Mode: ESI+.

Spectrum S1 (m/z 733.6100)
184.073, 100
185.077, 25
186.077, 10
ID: Tentative composition C41H84N2O6P+. What was isolated is the M+2 isotope of that ion. Retention 1204 s.

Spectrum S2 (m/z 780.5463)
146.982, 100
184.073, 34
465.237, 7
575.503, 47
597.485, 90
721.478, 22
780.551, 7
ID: Ion C42H80NNaO8P+, likely [M+Na]+ of C42H80NO8P; structure open. Likely class: Glycerophospholipids. Retention 1129 s.
Fragment ions: 780.551: C42H80NNaO8P+ (precursor); 721.478: C39H71NaO8P+ (loss of C3H9N); 465.237: C23H39NaO6P+; 146.982: C2H5NaO4P+

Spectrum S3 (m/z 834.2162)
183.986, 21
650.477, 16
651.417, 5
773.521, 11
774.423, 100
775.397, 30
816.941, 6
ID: Likely siloxane background ion. A better scan would help confirm this. Retention 1185 s.

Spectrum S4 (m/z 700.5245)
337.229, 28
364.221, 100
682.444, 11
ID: Tentative composition C39H75NO7P+. A better scan would help confirm this. Retention 1214 s.

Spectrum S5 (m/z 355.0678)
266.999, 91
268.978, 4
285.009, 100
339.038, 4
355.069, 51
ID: Likely siloxane background ion. Retention 1205 s.

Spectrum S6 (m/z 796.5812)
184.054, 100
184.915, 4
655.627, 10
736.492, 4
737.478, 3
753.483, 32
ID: Tentative composition C45H83NO8P+. A better scan would help confirm this. Some main peaks are unassigned, so the spectrum may be mixed. Retention 1171 s.

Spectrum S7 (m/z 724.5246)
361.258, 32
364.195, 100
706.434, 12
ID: Composition C41H75NO7P+; not identified further. A better scan would help confirm this. Retention 1187 s.

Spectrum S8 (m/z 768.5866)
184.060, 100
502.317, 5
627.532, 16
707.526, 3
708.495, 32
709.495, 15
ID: Tentative composition C44H83NO7P+. A better scan would help confirm this. Retention 1196 s.
Fragment ions: 627.532: C41H71O4+ (loss of C3H12NO3P); 184.060: C8H10NO4+

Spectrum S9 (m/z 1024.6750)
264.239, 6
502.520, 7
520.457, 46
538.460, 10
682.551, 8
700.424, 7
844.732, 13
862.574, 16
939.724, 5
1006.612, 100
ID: Tentative composition C52H98NO18+. A better scan would help confirm this. Some main peaks are unassigned, so the spectrum may be mixed. Retention 1046 s.

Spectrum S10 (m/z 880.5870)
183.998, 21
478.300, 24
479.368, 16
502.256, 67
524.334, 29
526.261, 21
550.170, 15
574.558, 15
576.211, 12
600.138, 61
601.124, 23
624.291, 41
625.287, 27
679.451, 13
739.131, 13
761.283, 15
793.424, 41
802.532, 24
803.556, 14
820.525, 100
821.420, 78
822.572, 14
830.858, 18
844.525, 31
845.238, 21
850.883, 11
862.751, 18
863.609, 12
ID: Tentative composition C45H87NO13P+. A better scan would help confirm this. Some main peaks are unassigned, so the spectrum may be mixed. Retention 1026 s.

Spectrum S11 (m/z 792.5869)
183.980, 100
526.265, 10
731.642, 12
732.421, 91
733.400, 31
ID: Tentative composition C46H83NO7P+. Some main peaks are unassigned, so the spectrum may be mixed. Retention 1176 s.

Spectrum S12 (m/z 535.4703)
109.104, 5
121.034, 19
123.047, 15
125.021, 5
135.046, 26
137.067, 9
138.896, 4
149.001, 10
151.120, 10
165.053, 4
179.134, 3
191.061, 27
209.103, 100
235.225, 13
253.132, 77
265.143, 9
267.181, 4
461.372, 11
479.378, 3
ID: Composition C34H63O4+; not identified further. A better scan would help confirm this. Some main peaks are unassigned, so the spectrum may be mixed. Retention 1062 s.

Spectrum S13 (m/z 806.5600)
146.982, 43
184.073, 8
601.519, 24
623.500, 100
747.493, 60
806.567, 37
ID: Likely the lipid PC 36:3 (C44H82NO8P, [M+Na]+). Retention 1154 s.
Fragment ions: 806.567: C44H82NNaO8P+ (precursor); 747.493: C41H73NaO8P+ (loss of C3H9N); 146.982: C2H5NaO4P+

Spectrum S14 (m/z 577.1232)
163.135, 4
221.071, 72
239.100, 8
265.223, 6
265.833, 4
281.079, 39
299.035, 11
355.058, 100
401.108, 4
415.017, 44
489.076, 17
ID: Likely siloxane background ion. A better scan would help confirm this. Retention 1205 s.

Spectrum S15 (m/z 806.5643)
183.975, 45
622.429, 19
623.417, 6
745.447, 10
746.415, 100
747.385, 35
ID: Tentative composition C46H81NO8P+. A better scan would help confirm this. Some main peaks are unassigned, so the spectrum may be mixed. Retention 1041 s.

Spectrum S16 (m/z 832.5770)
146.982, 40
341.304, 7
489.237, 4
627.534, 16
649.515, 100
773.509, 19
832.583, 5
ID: A weak lead: PC 38:4, C46H84NO8P, [M+Na]+. Retention 1221 s.
Fragment ions: 832.583: C46H84NNaO8P+ (precursor); 773.509: C43H75NaO8P+ (loss of C3H9N); 489.237: C25H39NaO6P+; 341.304: C21H41O3+; 146.982: C2H5NaO4P+

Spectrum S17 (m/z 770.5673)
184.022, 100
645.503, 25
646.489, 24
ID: Tentative composition C43H81NO8P+. A better scan would help confirm this. Retention 1069 s.

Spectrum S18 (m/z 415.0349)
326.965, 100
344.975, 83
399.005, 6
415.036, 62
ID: Likely inorganic or metal-containing ion. Retention 1101 s.

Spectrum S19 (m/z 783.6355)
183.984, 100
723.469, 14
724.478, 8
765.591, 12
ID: Composition C45H88N2O6P+; not identified further. A better scan would help confirm this. Some main peaks are unassigned, so the spectrum may be mixed. Retention 1224 s.

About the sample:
Source: Homo sapiens
Acquired on: LTQ Velos ETD
Material: blood plasma
Clinical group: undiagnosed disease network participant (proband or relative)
Method: LC-MS/MS lipidomics positive mode
Dataset: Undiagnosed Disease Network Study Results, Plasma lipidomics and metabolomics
